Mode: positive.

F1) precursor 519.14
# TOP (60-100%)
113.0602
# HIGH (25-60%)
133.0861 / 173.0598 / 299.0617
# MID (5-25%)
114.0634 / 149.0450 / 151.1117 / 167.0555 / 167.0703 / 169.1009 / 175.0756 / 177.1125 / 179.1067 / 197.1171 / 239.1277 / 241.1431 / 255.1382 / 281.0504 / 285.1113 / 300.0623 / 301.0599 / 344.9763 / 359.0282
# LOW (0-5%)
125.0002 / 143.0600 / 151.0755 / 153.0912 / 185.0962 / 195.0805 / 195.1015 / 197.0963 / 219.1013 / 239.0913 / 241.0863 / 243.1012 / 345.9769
Reads as metal adduct ion. A better scan would help confirm this. (p = 0.78). Retention time: 1035 s.

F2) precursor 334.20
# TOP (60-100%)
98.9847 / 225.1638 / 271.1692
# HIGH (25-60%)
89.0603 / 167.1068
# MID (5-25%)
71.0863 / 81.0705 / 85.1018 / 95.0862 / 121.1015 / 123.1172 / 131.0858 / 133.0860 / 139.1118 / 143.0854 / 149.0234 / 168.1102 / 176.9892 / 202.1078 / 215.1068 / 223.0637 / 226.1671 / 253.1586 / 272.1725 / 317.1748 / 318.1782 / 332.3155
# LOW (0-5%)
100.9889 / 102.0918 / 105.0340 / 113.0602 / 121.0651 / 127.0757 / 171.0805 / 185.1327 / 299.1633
Fragments with one fitting formula: 131.0858 C10H11+, 123.1172 C9H15+, 121.1015 C9H13+, 95.0862 C7H11+, 89.0603 C4H9O2+, 85.1018 C6H13+, 81.0705 C6H9+, 71.0863 C5H11+. Retention time: 1036 s.

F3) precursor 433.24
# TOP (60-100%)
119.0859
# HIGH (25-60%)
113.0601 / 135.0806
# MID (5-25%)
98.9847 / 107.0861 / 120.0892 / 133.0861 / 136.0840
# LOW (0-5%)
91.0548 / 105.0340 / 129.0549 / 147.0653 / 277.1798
Fragments with one fitting formula: 119.0859 C9H11+, 113.0601 C6H9O2+, 107.0861 C8H11+. Retention time: 1036 s.

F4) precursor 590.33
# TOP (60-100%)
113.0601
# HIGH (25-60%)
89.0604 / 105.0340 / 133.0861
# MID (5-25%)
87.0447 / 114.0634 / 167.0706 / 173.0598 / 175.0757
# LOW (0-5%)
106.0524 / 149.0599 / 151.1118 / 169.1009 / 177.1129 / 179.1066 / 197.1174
Fragments with one fitting formula: 113.0601 C6H9O2+, 89.0604 C4H9O2+, 87.0447 C4H7O2+. Retention time: 1036 s.

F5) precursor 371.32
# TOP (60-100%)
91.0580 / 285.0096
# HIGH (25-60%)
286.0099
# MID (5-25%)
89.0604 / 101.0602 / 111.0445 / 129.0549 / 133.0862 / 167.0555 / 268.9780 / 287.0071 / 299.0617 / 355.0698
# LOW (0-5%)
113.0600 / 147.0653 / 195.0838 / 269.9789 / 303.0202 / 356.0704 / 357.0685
Reads as siloxane background ion. (p = 0.95). Retention time: 1037 s.

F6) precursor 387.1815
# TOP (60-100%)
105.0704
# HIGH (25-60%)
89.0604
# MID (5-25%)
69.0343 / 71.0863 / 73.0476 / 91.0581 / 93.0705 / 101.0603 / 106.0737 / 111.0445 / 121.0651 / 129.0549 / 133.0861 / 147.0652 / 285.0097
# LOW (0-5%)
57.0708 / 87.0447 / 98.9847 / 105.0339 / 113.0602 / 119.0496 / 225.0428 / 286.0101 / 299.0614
Fragments with one fitting formula: 129.0549 C6H9O3+, 121.0651 C8H9O+, 111.0445 C6H7O2+, 105.0704 C8H9+, 101.0603 C5H9O2+, 93.0705 C7H9+, 89.0604 C4H9O2+, 71.0863 C5H11+, 69.0343 C4H5O+. Retention time: 1037 s.

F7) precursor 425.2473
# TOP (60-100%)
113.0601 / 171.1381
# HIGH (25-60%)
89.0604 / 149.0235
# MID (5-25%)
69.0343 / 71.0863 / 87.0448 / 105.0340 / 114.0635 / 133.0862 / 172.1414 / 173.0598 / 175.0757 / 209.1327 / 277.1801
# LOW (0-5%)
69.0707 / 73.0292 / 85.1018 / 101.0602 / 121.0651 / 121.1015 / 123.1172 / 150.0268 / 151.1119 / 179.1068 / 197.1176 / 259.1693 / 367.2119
Fragments with one fitting formula: 113.0601 C6H9O2+, 89.0604 C4H9O2+, 87.0448 C4H7O2+, 71.0863 C5H11+, 69.0343 C4H5O+. Retention time: 1038 s.

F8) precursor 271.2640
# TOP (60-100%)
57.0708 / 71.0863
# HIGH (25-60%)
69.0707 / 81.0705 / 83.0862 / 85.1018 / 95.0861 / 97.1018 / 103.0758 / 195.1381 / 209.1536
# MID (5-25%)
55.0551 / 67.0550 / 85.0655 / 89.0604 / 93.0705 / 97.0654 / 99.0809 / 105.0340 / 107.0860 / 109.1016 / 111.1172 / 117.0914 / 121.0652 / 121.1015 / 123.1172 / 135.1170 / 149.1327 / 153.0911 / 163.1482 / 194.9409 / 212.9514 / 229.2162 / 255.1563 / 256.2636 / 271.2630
Fragments with one fitting formula: 117.0914 C6H13O2+, 111.1172 C8H15+, 103.0758 C5H11O2+, 99.0809 C6H11O+, 97.1018 C7H13+, 89.0604 C4H9O2+, 85.1018 C6H13+, 85.0655 C5H9O+, 83.0862 C6H11+, 71.0863 C5H11+, 69.0707 C5H9+, 67.0550 C5H7+, 57.0708 C4H9+. Retention time: 1038 s.

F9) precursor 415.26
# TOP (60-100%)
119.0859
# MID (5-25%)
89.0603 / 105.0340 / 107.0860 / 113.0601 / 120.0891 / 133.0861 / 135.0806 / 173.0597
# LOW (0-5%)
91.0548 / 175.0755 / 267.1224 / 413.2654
Fragments with one fitting formula: 119.0859 C9H11+, 113.0601 C6H9O2+, 107.0860 C8H11+, 89.0603 C4H9O2+. Retention time: 1038 s.

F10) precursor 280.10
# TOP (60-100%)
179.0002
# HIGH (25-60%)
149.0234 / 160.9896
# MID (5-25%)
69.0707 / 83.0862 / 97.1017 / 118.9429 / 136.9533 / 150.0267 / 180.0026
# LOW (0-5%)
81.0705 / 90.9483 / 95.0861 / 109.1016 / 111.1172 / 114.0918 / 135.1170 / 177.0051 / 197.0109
Fragments with one fitting formula: 97.1017 C7H13+, 83.0862 C6H11+, 69.0707 C5H9+. Retention time: 1039 s.

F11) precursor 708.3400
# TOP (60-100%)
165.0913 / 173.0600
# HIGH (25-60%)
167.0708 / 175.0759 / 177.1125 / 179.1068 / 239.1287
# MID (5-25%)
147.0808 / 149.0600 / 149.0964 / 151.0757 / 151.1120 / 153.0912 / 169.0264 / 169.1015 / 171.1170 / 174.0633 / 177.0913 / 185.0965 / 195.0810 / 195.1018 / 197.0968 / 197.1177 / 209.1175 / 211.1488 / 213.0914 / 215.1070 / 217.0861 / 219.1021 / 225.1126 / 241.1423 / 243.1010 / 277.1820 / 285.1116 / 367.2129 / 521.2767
Fragments with one fitting formula: 169.1015 C13H13+, 147.0808 C10H11O+. Retention time: 1039 s.

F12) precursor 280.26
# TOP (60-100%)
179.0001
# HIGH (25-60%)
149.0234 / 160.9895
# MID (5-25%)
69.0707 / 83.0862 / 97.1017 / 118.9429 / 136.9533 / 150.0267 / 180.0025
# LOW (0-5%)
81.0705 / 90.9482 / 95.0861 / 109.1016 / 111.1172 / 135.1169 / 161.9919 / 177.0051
Fragments with one fitting formula: 69.0707 C5H9+. Retention time: 1042 s.

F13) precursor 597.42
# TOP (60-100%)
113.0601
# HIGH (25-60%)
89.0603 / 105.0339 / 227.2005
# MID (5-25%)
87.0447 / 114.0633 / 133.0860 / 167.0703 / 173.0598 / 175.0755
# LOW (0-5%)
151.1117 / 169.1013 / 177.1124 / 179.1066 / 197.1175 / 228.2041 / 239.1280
Fragments with one fitting formula: 113.0601 C6H9O2+, 89.0603 C4H9O2+, 87.0447 C4H7O2+. Retention time: 1043 s.

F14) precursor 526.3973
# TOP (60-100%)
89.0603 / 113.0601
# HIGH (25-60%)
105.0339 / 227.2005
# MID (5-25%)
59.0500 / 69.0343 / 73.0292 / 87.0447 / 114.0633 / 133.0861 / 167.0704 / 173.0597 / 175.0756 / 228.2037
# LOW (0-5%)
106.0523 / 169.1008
Fragments with one fitting formula: 113.0601 C6H9O2+, 89.0603 C4H9O2+, 87.0447 C4H7O2+, 73.0292 C3H5O2+, 69.0343 C4H5O+, 59.0500 C3H7O+. Retention time: 1044 s.

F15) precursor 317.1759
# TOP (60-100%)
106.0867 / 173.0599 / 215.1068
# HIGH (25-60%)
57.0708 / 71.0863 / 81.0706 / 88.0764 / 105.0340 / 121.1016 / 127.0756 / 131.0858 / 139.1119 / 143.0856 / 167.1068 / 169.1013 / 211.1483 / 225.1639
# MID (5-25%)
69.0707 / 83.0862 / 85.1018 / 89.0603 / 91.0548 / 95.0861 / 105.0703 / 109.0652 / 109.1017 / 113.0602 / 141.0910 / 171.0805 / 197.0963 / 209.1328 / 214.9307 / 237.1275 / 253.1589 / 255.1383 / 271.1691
Fragments with one fitting formula: 131.0858 C10H11+, 127.0756 C7H11O2+, 121.1016 C9H13+, 113.0602 C6H9O2+, 109.1017 C8H13+, 109.0652 C7H9O+, 106.0867 C4H12NO2+, 105.0703 C8H9+, 95.0861 C7H11+, 91.0548 C7H7+, 89.0603 C4H9O2+, 88.0764 C4H10NO+, 85.1018 C6H13+, 83.0862 C6H11+, 81.0706 C6H9+, 71.0863 C5H11+, 69.0707 C5H9+, 57.0708 C4H9+. Retention time: 1045 s.

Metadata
Sample origin: Theonella swinhoei
MS platform: Q Exactive
Preparation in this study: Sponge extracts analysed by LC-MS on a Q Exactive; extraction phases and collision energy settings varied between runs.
Title: Theonella swinhoei (white chemotype)
MassIVE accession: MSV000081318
